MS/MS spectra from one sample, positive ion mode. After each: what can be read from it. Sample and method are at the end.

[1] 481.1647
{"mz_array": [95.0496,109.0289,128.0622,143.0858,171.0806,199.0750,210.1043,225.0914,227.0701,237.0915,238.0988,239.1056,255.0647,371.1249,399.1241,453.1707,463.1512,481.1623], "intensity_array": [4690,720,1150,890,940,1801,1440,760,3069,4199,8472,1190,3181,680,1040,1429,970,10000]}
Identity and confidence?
Losses from the precursor: CO to 453.1707. By mass alone: 143.0858 C11H11+, 109.0289 C6H5O2+, 95.0496 C6H7O+. Candidate ion formulas, none certain: C22H29N2O8S+ (score 0.25, explains 92%). CE 27.5.

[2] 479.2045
{"mz_array": [55.0551,67.0551,69.0705,79.0549,81.0340,81.0705,83.0860,91.0549,93.0705,95.0860,105.0705,107.0861,119.0860,193.1225,387.1553,419.1823,420.1867,479.2041], "intensity_array": [540,1000,410,730,390,1220,360,490,760,500,580,410,420,340,670,10000,690,5352], "ann": ["C4H7+","C5H7+","C5H9+","C6H7+","","C6H9+","","C7H7+","C7H9+","C7H11+","C8H9+","C8H11+","C9H11+","","","C24H28NaO5+ (loss of C2H4O2)","","precursor"]}
What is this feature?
Tentative composition C26H32NaO7+. CE 27.5.

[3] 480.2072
{"mz_array": [57.0342,61.0292,69.0343,81.0342,85.0290,91.0393,97.0288,109.0285,121.0650,127.0390,145.0495,159.0798,163.0601,187.0751,205.0859,229.0860,247.0968,265.1068], "intensity_array": [480,980,1730,790,10000,570,2350,850,6890,2130,4419,590,2020,2321,2030,1030,1050,940], "ann": ["C3H5O+","C2H5O2+","C4H5O+","C5H5O+","C4H5O2+","C3H7O3+","C5H5O2+","C6H5O2+","C8H9O+","C6H7O3+","C6H9O4+","C11H11O+","C6H11O5+","C12H11O2+","C12H13O3+","C14H13O3+","C14H15O4+",""]}
Annotation?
Tentatively OCC1OC(OCCc2ccc(OC3OC(CO)C(O)C(O)C3O)cc2)C(O)C(O)C1O or a related isomer (C20H30O12, [M+NH4]+). CE 27.5.

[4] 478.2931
{"mz_array": [55.0551,62.0608,67.0550,69.0707,79.0548,81.0705,83.0862,93.0704,95.0861,98.0605,98.9848,124.9376,142.9484,149.0234,306.2790,307.2821,337.2735], "intensity_array": [600,290,840,720,340,1120,330,310,560,900,330,420,280,400,10000,380,1080], "ann": ["C4H7+","","C5H7+","C5H9+","","C6H9+","","","C7H11+","C5H8NO+","","","","C8H5O3+","C20H36NO+","","C21H37O3+"]}
What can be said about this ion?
Likely GP-NAE 18:2, CCCCCC=CCC=CCCCCCCCC(=O)NCCOP(=O)(O)OCC(O)CO or a close isomer (C23H44NO7P, [M+H]+). Likely class: Glycerophospholipids. CE 27.5.
Candidates for C23H44NO7P [M+H]+, with the chance of each: GP-NAE 18:2, CCCCCC=CCC=CCCCCCCCC(=O)NCCOP(=O)(O)OCC(O)CO: 0.72; other: 0.28

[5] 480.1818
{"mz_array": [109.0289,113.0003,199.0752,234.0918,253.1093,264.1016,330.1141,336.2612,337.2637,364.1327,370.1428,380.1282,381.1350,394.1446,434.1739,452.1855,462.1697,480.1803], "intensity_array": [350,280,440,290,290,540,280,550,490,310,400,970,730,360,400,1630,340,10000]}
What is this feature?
By mass alone: 109.0289 C6H5O2+. CE 27.5.

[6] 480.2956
{"mz_array": [69.9896,69.9929,71.0500,83.0498,95.0496,99.0445,109.0652,147.0441,164.9221,191.0702,297.1835,315.1958,394.7889,452.1828], "intensity_array": [2875,2796,4714,10000,3807,7926,2011,2224,2118,2144,2490,4382,1837,2064], "ann": ["","","C4H7O+","C5H7O+","C6H7O+","C5H7O2+","C7H9O+","C9H7O2+","","C11H11O3+","","C20H27O3+","",""]}
Identity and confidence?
Tentative composition C26H42NO7+. CE 27.5.

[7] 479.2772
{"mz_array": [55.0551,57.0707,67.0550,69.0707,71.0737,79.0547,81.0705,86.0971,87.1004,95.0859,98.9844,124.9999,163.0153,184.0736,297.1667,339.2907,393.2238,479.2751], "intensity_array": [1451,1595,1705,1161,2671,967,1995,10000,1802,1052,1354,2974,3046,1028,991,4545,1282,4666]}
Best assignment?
By mass alone: 95.0859 C7H11+, 86.0971 C5H12N+, 81.0705 C6H9+, 79.0547 C6H7+. CE 27.5.

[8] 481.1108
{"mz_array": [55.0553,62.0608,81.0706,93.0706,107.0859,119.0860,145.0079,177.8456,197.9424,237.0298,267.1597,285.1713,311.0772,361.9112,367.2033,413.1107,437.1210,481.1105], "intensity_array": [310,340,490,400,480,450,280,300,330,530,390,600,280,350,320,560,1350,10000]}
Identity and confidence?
Losses from the precursor: CO2 to 437.1210. By mass alone: 119.0860 C9H11+, 107.0859 C8H11+, 81.0706 C6H9+. CE 27.5.

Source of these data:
Organism listed for the study: Leonurus japonicus
Instrument: Q Exactive
Dataset: Reference metabolome of Leonurus japonicus, several tissues, redundant spectra removed
